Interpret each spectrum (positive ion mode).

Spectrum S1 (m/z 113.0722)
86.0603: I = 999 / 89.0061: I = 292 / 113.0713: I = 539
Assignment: Likely formula C5H8N2O ([M+H]+, ion C5H9N2O+). Confidence 0.89. Elutes at 0.8 min.
Peak formulas, by exact mass: 86.0603 = C4H8NO+ (HCN lost) | 113.0713 = C5H9N2O+ precursor

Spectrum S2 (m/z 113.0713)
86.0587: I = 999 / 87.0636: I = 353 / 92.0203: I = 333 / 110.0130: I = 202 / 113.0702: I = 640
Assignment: Ion formula probably C5H9N2O+. This scan alone may not settle the call. Elutes at 0.9 min.

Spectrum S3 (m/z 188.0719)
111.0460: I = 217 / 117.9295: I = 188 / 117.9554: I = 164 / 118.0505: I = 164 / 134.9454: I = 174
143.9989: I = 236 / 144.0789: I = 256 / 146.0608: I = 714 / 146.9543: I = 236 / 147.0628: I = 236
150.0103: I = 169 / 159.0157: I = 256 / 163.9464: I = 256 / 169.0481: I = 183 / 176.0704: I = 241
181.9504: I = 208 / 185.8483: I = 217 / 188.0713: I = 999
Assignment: Ion formula probably C11H10NO2+. Much of the strong signal is not assigned to this ion. Elutes at 0.9 min.

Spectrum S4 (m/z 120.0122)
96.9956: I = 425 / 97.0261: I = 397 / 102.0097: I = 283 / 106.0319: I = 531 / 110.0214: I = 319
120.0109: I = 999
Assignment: Ion formula probably C3H6NO2S+. This scan alone may not settle the call. Much of the strong signal is not assigned to this ion. Elutes at 1.0 min.

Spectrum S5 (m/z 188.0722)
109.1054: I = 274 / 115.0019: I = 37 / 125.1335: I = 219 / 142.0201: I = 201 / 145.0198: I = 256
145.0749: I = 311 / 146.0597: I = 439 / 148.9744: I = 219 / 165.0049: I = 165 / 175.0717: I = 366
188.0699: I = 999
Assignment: Ion formula probably C11H10NO2+. Much of the strong signal is not assigned to this ion. Elutes at 1.0 min.

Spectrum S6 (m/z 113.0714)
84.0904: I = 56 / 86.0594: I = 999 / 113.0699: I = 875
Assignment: Likely formula C5H8N2O ([M+H]+, ion C5H9N2O+). This scan alone may not settle the call. Confidence 0.75. Elutes at 1.0 min.
Structure candidates for C5H8N2O [M+H]+, most likely first: morpholine-3-carbonitrile, N#CC1COCCN1 (12%) | none of these (88%)
Peak formulas, by exact mass: 86.0594 = C4H8NO+ (HCN lost) | 113.0699 = C5H9N2O+ precursor

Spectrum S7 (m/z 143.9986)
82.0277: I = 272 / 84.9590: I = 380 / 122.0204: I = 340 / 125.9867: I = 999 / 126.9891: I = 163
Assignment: Likely inorganic or metal-containing ion. This scan alone may not settle the call. Confidence 0.64. Elutes at 1.2 min.

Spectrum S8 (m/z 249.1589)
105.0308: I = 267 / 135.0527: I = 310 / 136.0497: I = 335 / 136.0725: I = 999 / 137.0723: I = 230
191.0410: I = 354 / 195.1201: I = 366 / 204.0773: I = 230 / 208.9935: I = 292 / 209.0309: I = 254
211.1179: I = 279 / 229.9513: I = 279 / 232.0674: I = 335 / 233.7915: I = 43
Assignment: Ion formula probably C12H22N2NaO2+. This scan alone may not settle the call. Much of the strong signal is not assigned to this ion. Elutes at 1.4 min.

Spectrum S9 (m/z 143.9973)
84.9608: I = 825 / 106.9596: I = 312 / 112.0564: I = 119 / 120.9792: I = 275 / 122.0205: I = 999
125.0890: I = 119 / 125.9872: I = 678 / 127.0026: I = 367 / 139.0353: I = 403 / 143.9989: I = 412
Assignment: Likely inorganic or metal-containing ion. This scan alone may not settle the call. Confidence 0.58. Elutes at 1.6 min.

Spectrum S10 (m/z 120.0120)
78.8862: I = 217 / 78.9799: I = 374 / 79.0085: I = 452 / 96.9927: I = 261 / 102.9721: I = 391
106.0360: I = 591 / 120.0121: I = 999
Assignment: Ion formula probably C3H6NO2S+. This scan alone may not settle the call. Elutes at 1.7 min.

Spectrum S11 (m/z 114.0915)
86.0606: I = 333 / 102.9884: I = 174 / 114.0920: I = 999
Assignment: Likely formula C6H11NO ([M+H]+, ion C6H12NO+). Confidence 0.71. Elutes at 1.7 min.
Peak formulas, by exact mass: 86.0606 = C4H8NO+ (C2H4 lost) | 114.0920 = C6H12NO+ precursor

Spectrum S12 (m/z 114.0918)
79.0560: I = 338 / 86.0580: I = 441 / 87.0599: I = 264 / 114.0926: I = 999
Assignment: Ion formula probably C6H12NO+. This scan alone may not settle the call. Elutes at 1.7 min.

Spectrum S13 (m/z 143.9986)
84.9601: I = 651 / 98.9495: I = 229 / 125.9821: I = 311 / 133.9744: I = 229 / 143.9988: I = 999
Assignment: Likely inorganic or metal-containing ion. This scan alone may not settle the call. Confidence 0.53. Elutes at 1.8 min.

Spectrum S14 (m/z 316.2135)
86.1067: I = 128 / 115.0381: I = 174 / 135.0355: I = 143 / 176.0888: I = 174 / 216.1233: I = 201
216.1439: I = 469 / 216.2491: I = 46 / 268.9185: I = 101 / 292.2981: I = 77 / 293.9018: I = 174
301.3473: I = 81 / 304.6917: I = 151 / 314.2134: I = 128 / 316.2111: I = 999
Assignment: Ion formula probably C16H30NO5+. This scan alone may not settle the call. Elutes at 2.1 min.

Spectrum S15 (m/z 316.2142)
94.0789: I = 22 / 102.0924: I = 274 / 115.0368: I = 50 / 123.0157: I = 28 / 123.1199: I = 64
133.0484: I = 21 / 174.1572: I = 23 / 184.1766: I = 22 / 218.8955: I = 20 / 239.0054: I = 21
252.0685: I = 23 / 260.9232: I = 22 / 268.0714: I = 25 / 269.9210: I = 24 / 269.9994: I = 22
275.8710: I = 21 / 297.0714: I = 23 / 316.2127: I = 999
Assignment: Ion formula probably C16H30NO5+. This scan alone may not settle the call. Confidence 0.59. Elutes at 2.3 min.
Structure candidates for C16H29NO5 [M+H]+, most likely first: COC(=O)CCC(=O)OCCN1C(C)(C)CC(O)CC1(C)C (21%) | C=C(CC(=O)OC)OOCCN1C(C)(C)CC(O)CC1(C)C (4%) | none of these (75%)
Peak formulas, by exact mass: 102.0924 = C5H12NO+ | 133.0484 = C5H9O4+ (C11H21NO lost) | 316.2127 = C16H30NO5+ precursor

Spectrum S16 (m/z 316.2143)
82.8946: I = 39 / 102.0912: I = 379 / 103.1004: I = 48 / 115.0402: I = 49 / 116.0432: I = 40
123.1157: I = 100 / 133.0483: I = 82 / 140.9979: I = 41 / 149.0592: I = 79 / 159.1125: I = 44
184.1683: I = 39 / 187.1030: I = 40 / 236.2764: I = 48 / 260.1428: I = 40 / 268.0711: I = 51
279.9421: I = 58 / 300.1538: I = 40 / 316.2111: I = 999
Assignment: Ion formula probably C16H30NO5+. Elutes at 2.4 min.

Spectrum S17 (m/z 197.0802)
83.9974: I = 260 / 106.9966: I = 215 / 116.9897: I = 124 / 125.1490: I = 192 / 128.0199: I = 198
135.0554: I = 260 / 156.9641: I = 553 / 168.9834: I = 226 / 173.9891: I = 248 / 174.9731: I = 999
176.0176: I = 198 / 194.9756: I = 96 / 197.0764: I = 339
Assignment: Ion formula probably C8H14NaO4+. This ion alone may not settle the call. Much of the strong signal is not assigned to this ion. Elutes at 2.7 min.

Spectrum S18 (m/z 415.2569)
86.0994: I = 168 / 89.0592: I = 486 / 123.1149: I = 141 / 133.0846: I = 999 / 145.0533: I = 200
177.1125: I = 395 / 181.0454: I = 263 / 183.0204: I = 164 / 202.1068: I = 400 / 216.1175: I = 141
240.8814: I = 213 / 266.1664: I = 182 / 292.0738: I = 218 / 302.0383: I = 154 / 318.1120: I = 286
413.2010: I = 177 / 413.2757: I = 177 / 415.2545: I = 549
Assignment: Ion formula probably C18H39O10+. Much of the strong signal is not assigned to this ion. Elutes at 2.7 min.

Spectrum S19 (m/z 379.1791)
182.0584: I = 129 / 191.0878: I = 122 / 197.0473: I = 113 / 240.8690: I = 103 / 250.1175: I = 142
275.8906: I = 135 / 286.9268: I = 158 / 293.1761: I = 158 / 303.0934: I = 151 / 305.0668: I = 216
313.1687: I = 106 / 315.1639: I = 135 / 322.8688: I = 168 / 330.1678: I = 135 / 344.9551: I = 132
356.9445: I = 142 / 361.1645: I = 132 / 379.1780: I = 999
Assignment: Losses from the precursor: H2O to 361.1645, C3H2O3 to 293.1761. No confident formula. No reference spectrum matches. Elutes at 2.7 min.

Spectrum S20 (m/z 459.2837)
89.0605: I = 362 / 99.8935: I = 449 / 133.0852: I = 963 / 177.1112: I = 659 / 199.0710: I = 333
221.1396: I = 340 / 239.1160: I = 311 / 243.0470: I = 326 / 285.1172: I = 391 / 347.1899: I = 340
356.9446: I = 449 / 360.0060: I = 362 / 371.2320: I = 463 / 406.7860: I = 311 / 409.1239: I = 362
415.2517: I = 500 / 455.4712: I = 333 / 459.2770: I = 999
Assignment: Likely decaethylene glycol, OCCOCCOCCOCCOCCOCCOCCOCCOCCOCCO (C20H42O11, [M+H]+). Much of the strong signal is not assigned to this ion. Elutes at 2.8 min.

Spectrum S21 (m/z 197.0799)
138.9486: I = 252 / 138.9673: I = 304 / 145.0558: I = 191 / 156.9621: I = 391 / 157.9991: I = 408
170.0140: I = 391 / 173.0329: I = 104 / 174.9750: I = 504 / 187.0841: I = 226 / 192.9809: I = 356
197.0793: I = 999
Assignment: Composition C8H14NaO4+; not identified further. This ion alone may not settle the call. Much of the strong signal is not assigned to this ion. Elutes at 2.8 min.

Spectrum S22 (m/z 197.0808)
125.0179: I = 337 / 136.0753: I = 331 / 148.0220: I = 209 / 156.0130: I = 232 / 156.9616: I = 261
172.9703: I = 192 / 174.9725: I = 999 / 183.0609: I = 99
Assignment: Composition C8H14NaO4+; not identified further. This ion alone may not settle the call. Much of the strong signal is not assigned to this ion. Elutes at 2.8 min.

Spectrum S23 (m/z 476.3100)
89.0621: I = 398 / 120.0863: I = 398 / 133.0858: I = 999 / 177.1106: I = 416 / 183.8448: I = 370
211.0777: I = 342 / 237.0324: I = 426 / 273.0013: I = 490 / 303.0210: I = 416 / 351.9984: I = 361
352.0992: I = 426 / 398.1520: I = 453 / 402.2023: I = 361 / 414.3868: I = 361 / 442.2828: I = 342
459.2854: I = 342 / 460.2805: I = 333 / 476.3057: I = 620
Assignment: Ion formula probably C20H46NO11+. This scan alone may not settle the call. Much of the strong signal is not assigned to this ion. Elutes at 2.8 min.

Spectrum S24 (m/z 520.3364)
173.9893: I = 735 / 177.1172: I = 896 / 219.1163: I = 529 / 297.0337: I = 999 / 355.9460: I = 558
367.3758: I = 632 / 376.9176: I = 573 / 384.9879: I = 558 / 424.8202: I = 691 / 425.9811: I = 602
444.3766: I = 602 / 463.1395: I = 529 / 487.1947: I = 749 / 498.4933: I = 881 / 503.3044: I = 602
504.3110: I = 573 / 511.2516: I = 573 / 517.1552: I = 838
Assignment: Ion formula probably C22H50NO12+. Much of the strong signal is not assigned to this ion. Elutes at 2.9 min.

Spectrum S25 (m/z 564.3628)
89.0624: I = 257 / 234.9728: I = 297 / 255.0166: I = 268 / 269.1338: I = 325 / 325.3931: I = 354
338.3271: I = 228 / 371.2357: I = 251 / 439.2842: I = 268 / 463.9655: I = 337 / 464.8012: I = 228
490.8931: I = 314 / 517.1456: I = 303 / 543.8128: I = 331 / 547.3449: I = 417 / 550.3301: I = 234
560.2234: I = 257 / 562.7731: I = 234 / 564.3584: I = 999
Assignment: Ion formula probably C24H54NO13+. This scan alone may not settle the call. Much of the strong signal is not assigned to this ion. Elutes at 3.0 min.

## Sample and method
Source: Homo sapiens
Mass spectrometer: maXis
Study design: Skin molecules were sampled by swabbing the hands of volunteers and their mobile phones to test whether traces of a person can be detected on objects. Runs cover several hand samples per volunteer plus one phone sample.
Run details: extract: ethanol-water (1:1); material: hand skin swab; method: C18 reverse phase, ESI positive, maXis; clinical group: healthy
Dataset: Trace detection of skin molecules on objects Volunteers 1-11 MS/MS Data
